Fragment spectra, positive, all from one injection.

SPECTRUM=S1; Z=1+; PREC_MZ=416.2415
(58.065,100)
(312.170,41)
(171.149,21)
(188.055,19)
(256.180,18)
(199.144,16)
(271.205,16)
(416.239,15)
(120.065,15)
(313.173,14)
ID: Ion C24H34NO5+, likely [M+H]+ of C24H33NO5; structure open. A better scan would help confirm this. (p = 0.70). Elutes at 366 s.
Peaks:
- 58.065 C3H8N+
- 120.065 C4H10NO3+
- 188.055 C7H10NO5+
- 271.205 C19H27O+
- 416.239 C24H34NO5+ (precursor)

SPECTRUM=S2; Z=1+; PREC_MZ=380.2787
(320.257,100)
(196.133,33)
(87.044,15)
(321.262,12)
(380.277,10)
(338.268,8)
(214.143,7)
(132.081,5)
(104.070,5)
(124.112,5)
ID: Ion C22H38NO4+, likely [M+H]+ of C22H37NO4; structure open. (p = 0.78). Elutes at 400 s.
Peaks:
- 87.044 C4H7O2+
- 104.070 C4H10NO2+
- 124.112 C8H14N+
- 132.081 C9H10N+
- 196.133 C11H18NO2+
- 214.143 C11H20NO3+
- 320.257 C20H34NO2+
- 338.268 C20H36NO3+
- 380.277 C22H38NO4+ (precursor)
Candidates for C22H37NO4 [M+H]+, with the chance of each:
- CCCCCC=CC=CC(=O)CCCCCCCC(=O)NCCOC(C)=O (in silico) 0.13
- other 0.87

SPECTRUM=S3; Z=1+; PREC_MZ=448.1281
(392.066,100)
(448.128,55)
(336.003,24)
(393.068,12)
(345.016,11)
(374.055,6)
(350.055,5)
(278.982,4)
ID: Likely metal adduct ion. (p = 0.50). Elutes at 419 s.

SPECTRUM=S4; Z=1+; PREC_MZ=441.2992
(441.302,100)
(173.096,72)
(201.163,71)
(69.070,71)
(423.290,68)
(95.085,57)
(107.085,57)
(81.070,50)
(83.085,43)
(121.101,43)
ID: Mass differences fit H2O to 423.290. By mass alone: 107.085 C8H11+, 95.085 C7H11+, 83.085 C6H11+, 81.070 C6H9+, 69.070 C5H9+. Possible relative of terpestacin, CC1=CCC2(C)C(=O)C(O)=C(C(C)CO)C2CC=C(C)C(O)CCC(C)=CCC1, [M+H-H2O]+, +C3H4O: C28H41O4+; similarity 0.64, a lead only. Elutes at 392 s.

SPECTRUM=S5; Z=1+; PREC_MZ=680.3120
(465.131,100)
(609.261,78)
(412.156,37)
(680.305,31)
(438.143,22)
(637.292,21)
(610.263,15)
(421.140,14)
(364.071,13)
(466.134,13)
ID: Unassigned. Elutes at 441 s.

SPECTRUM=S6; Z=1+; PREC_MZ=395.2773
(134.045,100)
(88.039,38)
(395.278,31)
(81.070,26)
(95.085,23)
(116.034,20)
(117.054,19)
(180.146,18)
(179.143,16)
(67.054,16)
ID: Tentative composition C21H40NaO5+. (p = 0.77). Elutes at 413 s.
Peaks:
- 67.054 C5H7+
- 81.070 C6H9+
- 95.085 C7H11+
- 117.054 C5H9O3+
- 179.143 C12H19O+
- 395.278 C21H40NaO5+ (precursor)

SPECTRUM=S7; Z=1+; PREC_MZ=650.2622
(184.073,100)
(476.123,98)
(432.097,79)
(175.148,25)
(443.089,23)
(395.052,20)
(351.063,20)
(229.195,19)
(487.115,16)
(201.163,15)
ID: Unassigned. Elutes at 448 s.

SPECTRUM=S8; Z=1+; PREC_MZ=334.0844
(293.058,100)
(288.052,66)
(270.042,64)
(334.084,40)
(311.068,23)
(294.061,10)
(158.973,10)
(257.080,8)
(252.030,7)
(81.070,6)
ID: By mass alone: 81.070 C6H9+. Elutes at 373 s.

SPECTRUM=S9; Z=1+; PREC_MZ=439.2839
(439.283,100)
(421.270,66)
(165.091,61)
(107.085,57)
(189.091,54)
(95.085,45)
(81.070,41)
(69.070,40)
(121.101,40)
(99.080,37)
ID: Composition C28H39O4+; not identified further. (p = 0.99). Elutes at 405 s.
Peaks:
- 69.070 C5H9+
- 81.070 C6H9+
- 95.085 C7H11+
- 99.080 C6H11O+
- 107.085 C8H11+
- 165.091 C10H13O2+
- 189.091 C12H13O2+
- 439.283 C28H39O4+ (precursor)

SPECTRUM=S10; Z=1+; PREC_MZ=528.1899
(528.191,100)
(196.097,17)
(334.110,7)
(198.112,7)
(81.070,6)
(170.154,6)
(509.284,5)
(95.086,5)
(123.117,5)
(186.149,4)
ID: [M+Na]+ of C29H24FN7O; best candidate, uncertain: Adavivint, CC(C)CC(=O)Nc1cncc(-c2ccc3[nH]nc(-c4nc5c(-c6cccc(F)c6)cncc5[nH]4)c3c2)c1. A better scan would help confirm this. (p = 0.57). Elutes at 369 s.
Peaks:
- 81.070 C6H9+
- 95.086 C7H11+
- 123.117 C9H15+
- 196.097 C6H12FN5Na+
- 334.110 C18H13FN5O+
- 528.191 C29H24FN7NaO+ (precursor)
Candidates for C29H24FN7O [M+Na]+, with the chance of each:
- Adavivint, CC(C)CC(=O)Nc1cncc(-c2ccc3[nH]nc(-c4nc5c(-c6cccc(F)c6)cncc5[nH]4)c3c2)c1 0.57
- other 0.43

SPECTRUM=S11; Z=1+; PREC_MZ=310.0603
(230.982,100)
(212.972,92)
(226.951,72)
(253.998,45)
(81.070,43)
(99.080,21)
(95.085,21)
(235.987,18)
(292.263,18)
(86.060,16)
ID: Likely inorganic or metal-containing ion. A better scan would help confirm this. (p = 0.78). Elutes at 360 s.

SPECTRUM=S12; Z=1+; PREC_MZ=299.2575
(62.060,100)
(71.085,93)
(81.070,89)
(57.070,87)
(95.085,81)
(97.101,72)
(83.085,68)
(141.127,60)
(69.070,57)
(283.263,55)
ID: Ion C18H35O3+, likely [M+H]+ of C18H34O3; structure open. Class: Fatty Acyls. (p = 0.83). Elutes at 411 s.
Peaks:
- 57.070 C4H9+
- 69.070 C5H9+
- 71.085 C5H11+
- 81.070 C6H9+
- 83.085 C6H11+
- 95.085 C7H11+
- 97.101 C7H13+
- 141.127 C9H17O+
Candidates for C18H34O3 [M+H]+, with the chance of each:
- 9-Oxooctadecanoic acid, CCCCCCCCCC(=O)CCCCCCCC(=O)O 0.46
- 10-Oxooctadecanoic acid, CCCCCCCCC(=O)CCCCCCCCC(=O)O 0.05
- FA 18:1+1O, CCCCCCCCC1OC1CCCCCCCC(=O)O 0.04
- other 0.45

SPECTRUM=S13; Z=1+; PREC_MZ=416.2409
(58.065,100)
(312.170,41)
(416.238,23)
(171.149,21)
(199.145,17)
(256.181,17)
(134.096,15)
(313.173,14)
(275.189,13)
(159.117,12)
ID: Tentative composition C24H34NO5+. A better scan would help confirm this. Elutes at 394 s.

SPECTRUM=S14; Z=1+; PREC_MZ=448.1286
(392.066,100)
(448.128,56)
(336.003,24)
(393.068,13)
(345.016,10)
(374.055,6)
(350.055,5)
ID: Likely metal adduct ion. (p = 0.50). Elutes at 443 s.

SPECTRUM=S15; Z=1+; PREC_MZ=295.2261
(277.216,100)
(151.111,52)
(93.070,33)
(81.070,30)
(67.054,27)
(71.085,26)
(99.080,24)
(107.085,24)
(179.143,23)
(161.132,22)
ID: Tentatively the lipid FA 18:3;O (C18H30O3, [M+H]+). (p = 0.56). Elutes at 409 s.
Peaks:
- 67.054 C5H7+
- 71.085 C5H11+
- 81.070 C6H9+
- 93.070 C7H9+
- 99.080 C6H11O+
- 107.085 C8H11+
- 151.111 C10H15O+
- 161.132 C12H17+
- 179.143 C12H19O+
- 277.216 C18H29O2+

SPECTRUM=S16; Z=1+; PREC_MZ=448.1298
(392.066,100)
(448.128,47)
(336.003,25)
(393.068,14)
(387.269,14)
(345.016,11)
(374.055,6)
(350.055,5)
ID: Likely metal adduct ion. (p = 0.50). Elutes at 432 s.

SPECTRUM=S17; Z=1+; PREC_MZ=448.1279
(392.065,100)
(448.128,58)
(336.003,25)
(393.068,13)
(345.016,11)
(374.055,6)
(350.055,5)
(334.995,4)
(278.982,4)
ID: Likely metal adduct ion. (p = 0.50). Elutes at 354 s.

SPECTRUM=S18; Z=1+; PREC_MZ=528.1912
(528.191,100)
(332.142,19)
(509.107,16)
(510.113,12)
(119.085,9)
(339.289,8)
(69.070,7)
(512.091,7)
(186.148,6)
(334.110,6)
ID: [M+Na]+ of C29H24FN7O; best candidate, uncertain: Adavivint, CC(C)CC(=O)Nc1cncc(-c2ccc3[nH]nc(-c4nc5c(-c6cccc(F)c6)cncc5[nH]4)c3c2)c1. (p = 0.58). Elutes at 394 s.
Peaks:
- 69.070 C5H9+
- 119.085 C9H11+
- 334.110 C18H13FN5O+
- 528.191 C29H24FN7NaO+ (precursor)
Candidates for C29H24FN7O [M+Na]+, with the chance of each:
- Adavivint, CC(C)CC(=O)Nc1cncc(-c2ccc3[nH]nc(-c4nc5c(-c6cccc(F)c6)cncc5[nH]4)c3c2)c1 0.58
- other 0.42

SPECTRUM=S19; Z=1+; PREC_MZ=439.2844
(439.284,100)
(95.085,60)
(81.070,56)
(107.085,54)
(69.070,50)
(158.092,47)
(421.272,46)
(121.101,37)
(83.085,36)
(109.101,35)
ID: By mass alone: 158.092 C6H12N3O2+, 109.101 C8H13+, 107.085 C8H11+, 95.085 C7H11+, 83.085 C6H11+, 81.070 C6H9+, 69.070 C5H9+. Elutes at 393 s.

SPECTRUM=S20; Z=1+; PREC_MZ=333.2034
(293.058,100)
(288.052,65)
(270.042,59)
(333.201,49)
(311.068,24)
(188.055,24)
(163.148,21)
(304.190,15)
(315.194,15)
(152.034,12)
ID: Tentative composition C18H30NaO4+. Much of the strong signal is not assigned to this ion. Elutes at 395 s.

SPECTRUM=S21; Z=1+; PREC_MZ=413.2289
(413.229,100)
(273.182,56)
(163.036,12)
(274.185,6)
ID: [M+Na]+ of C23H34O5; a weak lead is Tricycloalternarene D, CC(=O)COC(C)CCCC(C)C1=CCC2(C)OC3=C(CC12)C(=O)C(O)CC3 or something close to it. (p = 0.51). Elutes at 393 s.
Peaks:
- 163.036 C7H8NaO3+
- 273.182 C16H26NaO2+
- 413.229 C23H34NaO5+ (precursor)
Candidates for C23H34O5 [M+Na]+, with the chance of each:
- Tricycloalternarene D, CC(=O)COC(C)CCCC(C)C1=CCC2(C)OC3=C(CC12)C(=O)C(O)CC3 0.42
- CC(=O)OCC(C)CCCC(C)C1=CCC2(C)OC3=C(CC12)C(=O)C(O)CC3 0.10
- other 0.48

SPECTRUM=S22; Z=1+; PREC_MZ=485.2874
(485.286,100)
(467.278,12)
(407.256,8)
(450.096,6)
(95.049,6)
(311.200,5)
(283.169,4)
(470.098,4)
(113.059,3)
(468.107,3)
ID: Ion C27H42NaO6+, likely [M+Na]+ of C27H42O6; structure open. (p = 0.75). Elutes at 351 s.
Peaks:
- 95.049 C6H7O+
- 113.059 C6H9O2+
- 283.169 C19H23O2+
- 311.200 C21H27O2+
- 467.278 C27H40NaO5+
- 485.286 C27H42NaO6+ (precursor)

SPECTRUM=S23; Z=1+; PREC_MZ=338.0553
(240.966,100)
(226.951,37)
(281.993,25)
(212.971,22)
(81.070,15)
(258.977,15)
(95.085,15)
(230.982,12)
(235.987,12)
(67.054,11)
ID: Likely inorganic or metal-containing ion. A better scan would help confirm this. (p = 0.78). Elutes at 400 s.

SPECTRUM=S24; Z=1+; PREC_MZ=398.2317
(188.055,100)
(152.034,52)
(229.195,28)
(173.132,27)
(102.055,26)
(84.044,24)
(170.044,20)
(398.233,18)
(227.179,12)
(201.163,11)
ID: Ion C24H32NO4+, likely [M+H]+ of C24H31NO4; structure open. Class: Pyrrolines. (p = 0.94). Elutes at 386 s.
Peaks:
- 84.044 C4H6NO+
- 102.055 C4H8NO2+
- 152.034 C7H6NO3+
- 170.044 C7H8NO4+
- 173.132 C13H17+
- 201.163 C15H21+
- 227.179 C17H23+
- 229.195 C17H25+
- 398.233 C24H32NO4+ (precursor)
Candidates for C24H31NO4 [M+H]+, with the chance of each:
- Altercrasin E, CC=CC1C=C2C=CC3CC(C)CCC3C2(C)C(=O)C12C(=O)NC(C(C)O)C2=O 0.15
- CC=CC=CC1C=CC2CC(C)C=CC2C1(C)C(O)=C1C(=O)NC(C(C)O)C1=O (in silico) 0.10
- other 0.75

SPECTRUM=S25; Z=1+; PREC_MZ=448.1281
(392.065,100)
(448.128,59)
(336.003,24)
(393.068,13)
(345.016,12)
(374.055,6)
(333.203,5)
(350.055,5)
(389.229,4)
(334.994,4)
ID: Likely metal adduct ion. (p = 0.50). Elutes at 397 s.

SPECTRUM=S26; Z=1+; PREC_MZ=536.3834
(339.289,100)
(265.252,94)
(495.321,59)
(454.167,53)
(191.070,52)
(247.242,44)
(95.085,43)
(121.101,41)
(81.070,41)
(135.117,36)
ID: By mass alone: 135.117 C10H15+, 95.085 C7H11+, 81.070 C6H9+. Elutes at 429 s.

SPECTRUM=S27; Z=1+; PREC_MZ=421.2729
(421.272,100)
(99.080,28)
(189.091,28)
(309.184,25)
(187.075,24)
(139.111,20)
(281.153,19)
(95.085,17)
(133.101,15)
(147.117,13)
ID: Composition C28H37O3+; not identified further. A better scan would help confirm this. (p = 0.97). Elutes at 384 s.
Peaks:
- 95.085 C7H11+
- 99.080 C6H11O+
- 133.101 C10H13+
- 139.111 C9H15O+
- 147.117 C11H15+
- 187.075 C12H11O2+
- 189.091 C12H13O2+
- 281.153 C19H21O2+
- 309.184 C21H25O2+
- 421.272 C28H37O3+ (precursor)

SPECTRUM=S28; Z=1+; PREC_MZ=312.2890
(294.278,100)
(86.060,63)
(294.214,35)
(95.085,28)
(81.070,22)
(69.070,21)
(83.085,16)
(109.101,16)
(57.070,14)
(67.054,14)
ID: Tentatively the lipid SPB 19:2;O2 (C19H37NO2, [M+H]+). (p = 0.87). Elutes at 375 s.
Peaks:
- 57.070 C4H9+
- 67.054 C5H7+
- 69.070 C5H9+
- 81.070 C6H9+
- 83.085 C6H11+
- 86.060 C4H8NO+
- 95.085 C7H11+
- 109.101 C8H13+
- 294.278 C19H36NO+

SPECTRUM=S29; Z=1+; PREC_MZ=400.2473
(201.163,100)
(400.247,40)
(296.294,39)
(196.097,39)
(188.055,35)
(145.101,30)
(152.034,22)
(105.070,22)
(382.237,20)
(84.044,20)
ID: Likely Altersetin, CC=CC=CC1C=CC2CC(C)CCC2C1(C)C(O)=C1C(=O)NC(C(C)O)C1=O (C24H33NO4, [M+H]+). Class: Pyrrolines. (p = 0.79). Elutes at 385 s.
Peaks:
- 84.044 C4H6NO+
- 105.070 C8H9+
- 145.101 C11H13+
- 152.034 C7H6NO3+
- 196.097 C10H14NO3+
- 201.163 C15H21+
- 382.237 C24H32NO3+
- 400.247 C24H34NO4+ (precursor)
Candidates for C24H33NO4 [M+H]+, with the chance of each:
- Altersetin, CC=CC=CC1C=CC2CC(C)CCC2C1(C)C(O)=C1C(=O)NC(C(C)O)C1=O 0.79
- CC=CC=CC1C=CC2CC(C)CCC2C1(C)C(O)=C1C(=O)C(CO)N(C)C1=O 0.10
- other 0.11

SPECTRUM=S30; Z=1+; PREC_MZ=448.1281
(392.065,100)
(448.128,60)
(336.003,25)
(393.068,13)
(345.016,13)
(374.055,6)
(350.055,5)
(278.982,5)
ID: Likely metal adduct ion. (p = 0.50). Elutes at 376 s.

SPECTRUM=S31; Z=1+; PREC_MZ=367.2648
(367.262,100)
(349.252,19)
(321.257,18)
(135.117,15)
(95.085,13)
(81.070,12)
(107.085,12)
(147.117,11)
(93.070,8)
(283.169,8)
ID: By mass alone: 147.117 C11H15+, 135.117 C10H15+, 107.085 C8H11+, 95.085 C7H11+, 93.070 C7H9+, 81.070 C6H9+. Elutes at 360 s.

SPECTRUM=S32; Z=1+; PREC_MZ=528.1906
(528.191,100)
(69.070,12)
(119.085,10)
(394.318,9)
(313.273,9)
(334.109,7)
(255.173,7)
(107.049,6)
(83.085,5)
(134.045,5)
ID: [M+Na]+ of C29H24FN7O; best candidate, uncertain: Adavivint, CC(C)CC(=O)Nc1cncc(-c2ccc3[nH]nc(-c4nc5c(-c6cccc(F)c6)cncc5[nH]4)c3c2)c1. (p = 0.58). Elutes at 420 s.
Peaks:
- 69.070 C5H9+
- 83.085 C6H11+
- 107.049 C7H7O+
- 119.085 C9H11+
- 528.191 C29H24FN7NaO+ (precursor)
Candidates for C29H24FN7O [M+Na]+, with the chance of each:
- Adavivint, CC(C)CC(=O)Nc1cncc(-c2ccc3[nH]nc(-c4nc5c(-c6cccc(F)c6)cncc5[nH]4)c3c2)c1 0.58
- other 0.42

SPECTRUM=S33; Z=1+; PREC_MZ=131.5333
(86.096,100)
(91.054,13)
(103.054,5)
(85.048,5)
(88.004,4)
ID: No annotation. Elutes at 433 s.

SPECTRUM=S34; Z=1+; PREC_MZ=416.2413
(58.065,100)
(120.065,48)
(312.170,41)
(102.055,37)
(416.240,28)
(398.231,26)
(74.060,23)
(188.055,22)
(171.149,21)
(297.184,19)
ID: Ion C24H34NO5+, likely [M+H]+ of C24H33NO5; structure open. A better scan would help confirm this. (p = 0.74). Elutes at 377 s.
Peaks:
- 58.065 C3H8N+
- 74.060 C3H8NO+
- 102.055 C4H8NO2+
- 120.065 C4H10NO3+
- 188.055 C7H10NO5+
- 297.184 C20H25O2+
- 398.231 C24H32NO4+
- 416.240 C24H34NO5+ (precursor)

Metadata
Organism or sample type: Alternaria
Mass spectrometer: Q Exactive
Preparation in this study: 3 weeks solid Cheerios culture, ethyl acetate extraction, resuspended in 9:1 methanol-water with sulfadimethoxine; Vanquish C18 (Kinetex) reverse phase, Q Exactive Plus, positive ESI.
Material: fungal culture extract
Method: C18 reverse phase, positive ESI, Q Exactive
Extract: ethyl acetate
Time: 3 weeks
Title: Chemical and Genetic Fungal Diversity
Tags: LCMS, ALTERNARIA
Accession: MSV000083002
